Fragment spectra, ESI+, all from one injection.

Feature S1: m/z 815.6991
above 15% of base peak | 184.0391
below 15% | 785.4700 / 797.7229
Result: Ion formula C47H96N2O6P+; adduct and structure open. Eluted at 23.7 min.

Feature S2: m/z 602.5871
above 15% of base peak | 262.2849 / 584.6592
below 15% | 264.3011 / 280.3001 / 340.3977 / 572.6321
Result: Ion formula C40H76NO2+; adduct and structure open. This scan alone may not settle the call. Much of the strong signal is not assigned to this ion. Eluted at 23.8 min.

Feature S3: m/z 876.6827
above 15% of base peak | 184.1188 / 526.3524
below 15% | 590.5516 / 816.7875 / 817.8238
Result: Tentative composition C52H95NO7P+. This scan alone may not settle the call. Much of the strong signal is not assigned to this ion. Eluted at 23.8 min.

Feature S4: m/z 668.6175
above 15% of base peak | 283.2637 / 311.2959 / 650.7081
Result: Ion formula C41H82NO5+; adduct and structure open. Eluted at 23.9 min.

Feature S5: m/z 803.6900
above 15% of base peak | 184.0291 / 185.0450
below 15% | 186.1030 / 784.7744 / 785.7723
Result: Tentatively the lipid SM 41:1;O2 (C46H93N2O6P, [M+H]+). The selected precursor is its M+2 isotope peak. Estimated probability 0.50. Eluted at 23.9 min.

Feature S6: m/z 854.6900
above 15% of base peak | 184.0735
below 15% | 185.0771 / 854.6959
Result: Probably PC O-42:4, C50H94NO7P, as [M+H]+. The selected precursor is its M+2 isotope peak. Estimated probability 0.76. Eluted at 24.0 min.

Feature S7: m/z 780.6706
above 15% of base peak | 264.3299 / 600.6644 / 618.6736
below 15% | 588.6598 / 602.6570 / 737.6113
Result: Ion formula C47H90NO7+; adduct and structure open. This scan alone may not settle the call. Eluted at 24.0 min.

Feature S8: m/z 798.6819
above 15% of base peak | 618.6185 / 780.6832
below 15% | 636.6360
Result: Ion formula C47H92NO8+; adduct and structure open. This scan alone may not settle the call. Eluted at 24.1 min.

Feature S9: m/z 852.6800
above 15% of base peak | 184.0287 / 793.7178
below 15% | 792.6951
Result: Tentative composition C50H95NO7P+. This scan alone may not settle the call. Estimated probability 0.55. Eluted at 24.1 min.
Peak formulas, by exact mass: 184.0287 C8H9O3P+•

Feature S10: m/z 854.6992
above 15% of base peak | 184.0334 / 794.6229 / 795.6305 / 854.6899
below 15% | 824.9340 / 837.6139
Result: Tentative composition C50H97NO7P+. This scan alone may not settle the call. Eluted at 24.2 min.

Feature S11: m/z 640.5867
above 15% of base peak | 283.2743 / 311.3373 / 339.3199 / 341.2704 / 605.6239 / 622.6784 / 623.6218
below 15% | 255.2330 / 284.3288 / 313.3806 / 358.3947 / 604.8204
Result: Tentative composition C39H78NO5+. This scan alone may not settle the call. Much of the strong signal is not assigned to this ion. Eluted at 24.4 min.

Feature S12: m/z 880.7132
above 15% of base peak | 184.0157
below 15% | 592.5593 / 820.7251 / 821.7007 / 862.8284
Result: Probably PC O-44:4, C52H98NO7P, as [M+H]+. This scan alone may not settle the call. Estimated probability 0.71. Eluted at 24.4 min.
Peak formulas, by exact mass: 184.0157 C7H7NO3P+ | 821.7007 C50H96NO5P+•

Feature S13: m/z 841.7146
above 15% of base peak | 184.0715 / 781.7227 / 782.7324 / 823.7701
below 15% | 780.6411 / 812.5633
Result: Ion formula C49H98N2O6P+; adduct and structure open. This scan alone may not settle the call. Eluted at 24.4 min.

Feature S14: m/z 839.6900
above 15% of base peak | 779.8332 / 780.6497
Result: Tentative composition C47H95N2NaO6P+. The selected precursor is its M+2 isotope peak. Eluted at 24.4 min.

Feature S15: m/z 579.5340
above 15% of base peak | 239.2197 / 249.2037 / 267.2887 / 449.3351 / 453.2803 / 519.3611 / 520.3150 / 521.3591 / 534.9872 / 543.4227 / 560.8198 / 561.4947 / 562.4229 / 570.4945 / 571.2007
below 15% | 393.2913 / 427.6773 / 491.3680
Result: Ion formula C37H71O4+; adduct and structure open. This scan alone may not settle the call. Eluted at 24.4 min.

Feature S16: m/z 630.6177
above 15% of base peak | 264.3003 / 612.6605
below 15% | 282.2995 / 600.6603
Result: Ion formula C42H80NO2+; adduct and structure open. This scan alone may not settle the call. Much of the strong signal is not assigned to this ion. Eluted at 24.5 min.

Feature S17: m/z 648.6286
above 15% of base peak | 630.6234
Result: Tentative composition C42H82NO3+. Eluted at 24.5 min.

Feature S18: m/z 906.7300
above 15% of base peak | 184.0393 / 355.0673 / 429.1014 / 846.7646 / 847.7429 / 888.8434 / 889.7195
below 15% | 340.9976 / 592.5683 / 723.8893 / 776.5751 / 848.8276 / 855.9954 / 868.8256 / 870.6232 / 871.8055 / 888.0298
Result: Tentative composition C54H101NO7P+. This scan alone may not settle the call. Eluted at 24.6 min.

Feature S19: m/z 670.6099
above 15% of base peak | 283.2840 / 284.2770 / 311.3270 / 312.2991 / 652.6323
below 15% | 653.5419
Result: Ion formula C42H81NNaO3+; adduct and structure open. Another ion of the same compound would help confirm this. Eluted at 24.7 min.

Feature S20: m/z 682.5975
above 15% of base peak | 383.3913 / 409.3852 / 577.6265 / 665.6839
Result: Ion formula C41H80NO6+; adduct and structure open. This scan alone may not settle the call. Eluted at 24.8 min.

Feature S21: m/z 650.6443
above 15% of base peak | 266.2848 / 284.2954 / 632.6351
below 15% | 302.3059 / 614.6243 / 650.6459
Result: Tentatively the lipid Cer 42:1;O2 (C42H83NO3, [M+H]+). Estimated probability 0.67. Eluted at 24.8 min.
Peak formulas, by exact mass: 266.2848 C18H36N+ | 284.2954 C18H38NO+ | 302.3059 C18H40NO2+ | 614.6243 C42H80NO+ (2 H2O lost) | 632.6351 C42H82NO2+ (H2O lost) | 650.6459 precursor

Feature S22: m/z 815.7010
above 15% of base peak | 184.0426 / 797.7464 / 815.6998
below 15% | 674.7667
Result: Tentative composition C47H96N2O6P+. This scan alone may not settle the call. Eluted at 24.9 min.

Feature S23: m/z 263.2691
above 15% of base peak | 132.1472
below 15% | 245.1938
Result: Tentative composition C14H35N2O2+. This scan alone may not settle the call. Much of the strong signal is not assigned to this ion. Eluted at 24.9 min.

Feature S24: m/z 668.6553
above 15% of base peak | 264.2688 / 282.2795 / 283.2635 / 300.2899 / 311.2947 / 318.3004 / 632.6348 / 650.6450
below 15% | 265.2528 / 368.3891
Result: Probably Cer 42:0;O3, C42H85NO4, as [M+H]+. Estimated probability 0.75. Eluted at 24.9 min.
Peak formulas, by exact mass: 264.2688 C18H34N+ | 265.2528 C18H33O+ | 282.2795 C18H36NO+ | 283.2635 C18H35O2+ | 300.2899 C18H38NO2+ | 311.2947 C20H39O2+ | 318.3004 C18H40NO3+ | 368.3891 C24H50NO+ | 632.6348 C42H82NO2+ (2 H2O lost) | 650.6450 C42H84NO3+ (H2O lost)

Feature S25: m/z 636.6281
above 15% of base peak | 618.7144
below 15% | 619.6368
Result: Ion formula C41H82NO3+; adduct and structure open. This scan alone may not settle the call. Much of the strong signal is not assigned to this ion. Eluted at 25.0 min.

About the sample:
Acquired on: LTQ Velos ETD
Preparation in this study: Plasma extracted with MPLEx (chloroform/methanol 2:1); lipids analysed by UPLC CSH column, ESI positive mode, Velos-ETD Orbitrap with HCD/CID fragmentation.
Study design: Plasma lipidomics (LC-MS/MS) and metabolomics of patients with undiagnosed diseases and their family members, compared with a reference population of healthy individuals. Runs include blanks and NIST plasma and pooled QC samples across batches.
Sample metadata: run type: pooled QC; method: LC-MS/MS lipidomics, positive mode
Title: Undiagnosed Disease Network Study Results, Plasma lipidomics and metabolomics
